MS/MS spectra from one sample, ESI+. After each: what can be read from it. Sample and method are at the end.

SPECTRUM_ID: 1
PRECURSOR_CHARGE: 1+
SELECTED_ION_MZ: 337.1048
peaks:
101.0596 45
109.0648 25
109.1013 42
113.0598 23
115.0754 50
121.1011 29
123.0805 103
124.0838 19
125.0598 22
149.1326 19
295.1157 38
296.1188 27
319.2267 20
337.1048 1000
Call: Low-mass fragments fit 149.1326 C11H17+, 125.0598 C7H9O2+, 123.0805 C8H11O+, 121.1011 C9H13+, 115.0754 C6H11O2+, 113.0598 C6H9O2+, 109.1013 C8H13+, 109.0648 C7H9O+, 101.0596 C5H9O2+. Ranked ion formulas (unconfirmed): C13H22O8P+, score 0.28. RT 7.4 min.

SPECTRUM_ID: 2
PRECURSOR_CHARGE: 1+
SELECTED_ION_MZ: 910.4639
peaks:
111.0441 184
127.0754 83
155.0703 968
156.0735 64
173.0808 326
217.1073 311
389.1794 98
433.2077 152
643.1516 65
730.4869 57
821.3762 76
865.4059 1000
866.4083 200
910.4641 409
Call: Neutral losses: C2H7N to 865.4059. Low-mass fragments fit 155.0703 C8H11O3+, 127.0754 C7H11O2+, 111.0441 C6H7O2+. RT 6.7 min.

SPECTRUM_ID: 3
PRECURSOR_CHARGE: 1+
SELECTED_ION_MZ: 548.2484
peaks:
101.0598 139 = C5H9O2+
105.0334 110 = C7H5O+
107.0854 96 = C8H11+
109.0646 171 = C7H9O+
111.0805 171 = C7H11O+
113.0596 217 = C6H9O2+
121.1011 141 = C9H13+
123.0804 389 = C8H11O+
127.0754 90 = C7H11O2+
137.0960 152 = C9H13O+
149.0599 1000 = C9H9O2+
163.0754 102 = C10H11O2+
169.0854 86 = C9H13O3+
193.0856 307 = C11H13O3+
Call: Tentative composition C28H38NO10+. Confidence 0.58. RT 7.0 min.

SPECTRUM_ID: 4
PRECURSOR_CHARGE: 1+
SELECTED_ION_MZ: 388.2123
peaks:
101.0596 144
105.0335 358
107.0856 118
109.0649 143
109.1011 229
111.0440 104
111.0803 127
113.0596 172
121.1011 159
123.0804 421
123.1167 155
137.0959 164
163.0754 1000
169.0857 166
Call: Ranked ion formulas (unconfirmed): C22H30NO5+, score 0.54. Assuming C22H30NO5+: peaks explained: 169.0857 C9H13O3+, 163.0754 C10H11O2+, 137.0959 C9H13O+, 123.1167 C9H15+, 123.0804 C8H11O+, 121.1011 C9H13+, 113.0596 C6H9O2+, 111.0803 C7H11O+, 111.0440 C6H7O2+, 109.1011 C8H13+, 109.0649 C7H9O+, 107.0856 C8H11+, 105.0335 C7H5O+, 101.0596 C5H9O2+. RT 7.4 min.

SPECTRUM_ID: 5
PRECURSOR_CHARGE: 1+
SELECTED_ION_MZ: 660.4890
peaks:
113.0594 43 = C6H9O2+
117.0909 86 = C6H13O2+
123.0805 98 = C8H11O+
130.0863 41
131.0704 99 = C6H11O3+
133.0860 1000 = C6H13O3+
141.1639 37
175.0964 45 = C8H15O4+
177.1123 317 = C8H17O4+
221.1385 103 = C10H21O5+
273.2420 40 = C16H33O3+
503.3062 86 = C22H47O12+
643.4634 103 = C32H67O12+ loss of NH3
660.4899 63 = C32H70NO12+ (precursor)
Call: [M+NH4]+ of C32H66O12; a weak lead is CCCCCCCCCCOCCOCCOCCOCCOCCOCCOCCOCCOCCOCCOCCO or something close to it. Class: Organooxygen compounds. Confidence 0.62. RT 7.3 min.
Possible structures for C32H66O12 [M+NH4]+ (probability): CCCCCCCCCCOCCOCCOCCOCCOCCOCCOCCOCCOCCOCCOCCO: 0.62 | CC(C)CCCCCCCOCCOCCOCCOCCOCCOCCOCCOCCOCCOCCOCCO: 0.03 | other: 0.35

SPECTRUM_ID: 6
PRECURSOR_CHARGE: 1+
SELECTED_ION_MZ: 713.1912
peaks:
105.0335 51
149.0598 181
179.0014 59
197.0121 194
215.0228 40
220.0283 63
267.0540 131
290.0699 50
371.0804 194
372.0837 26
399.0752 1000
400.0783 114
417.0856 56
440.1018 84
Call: Ranked ion formulas (unconfirmed): C23H41N2O21S+, score 0.73. Top candidate: [M+H]+ of C23H40N2O21S. Assuming C23H41N2O21S+: assigned ions: 440.1018 C15H22NO14+, 417.0856 C13H21O15+, 399.0752 C13H19O14+, 290.0699 C11H16NO6S+, 220.0283 C7H10NO5S+, 197.0121 C5H9O6S+, 179.0014 C5H7O5S+, 149.0598 C9H9O2+, 105.0335 C7H5O+. RT 6.9 min.

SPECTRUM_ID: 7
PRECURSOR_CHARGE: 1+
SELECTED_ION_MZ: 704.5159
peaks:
109.0648 47 = C7H9O+
117.0910 80 = C6H13O2+
123.0417 49
123.0805 61 = C8H11O+
130.0863 57
131.0702 79 = C6H11O3+
133.0860 1000 = C6H13O3+
175.0967 67 = C8H15O4+
177.1122 296 = C8H17O4+
221.1384 71 = C10H21O5+
273.2426 43 = C16H33O3+
547.3297 48
687.4891 87 = C34H71O13+ loss of NH3
704.5139 107 = C34H74NO13+ (precursor)
Call: [M+NH4]+ of C34H70O13; a weak lead is CCCCCCCCCCOCCOCCOCCOCCOCCOCCOCCOCCOCCOCCOCCOCCO or something close to it. Class: Organooxygen compounds. Confidence 0.52. RT 7.3 min.
Possible structures for C34H70O13 [M+NH4]+ (probability): CCCCCCCCCCOCCOCCOCCOCCOCCOCCOCCOCCOCCOCCOCCOCCO: 0.52 | other: 0.48

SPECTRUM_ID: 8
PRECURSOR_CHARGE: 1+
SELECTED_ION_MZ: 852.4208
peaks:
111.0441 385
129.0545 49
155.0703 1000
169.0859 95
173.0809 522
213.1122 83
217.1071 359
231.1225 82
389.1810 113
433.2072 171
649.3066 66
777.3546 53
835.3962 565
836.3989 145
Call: Neutral losses: NH3 to 835.3962. Low-mass fragments fit 155.0703 C8H11O3+, 111.0441 C6H7O2+. RT 7.0 min.

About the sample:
Source: Mus musculus
Mass spectrometer: Q Exactive
Sample metadata: method: Q Exactive, C18 reverse phase, ESI positive, data-dependent MS/MS; extract: methanol-water (1:1), C18 fractions; material: primary neuronal culture
Study: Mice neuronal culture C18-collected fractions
Tags: Mice neuronal cultures
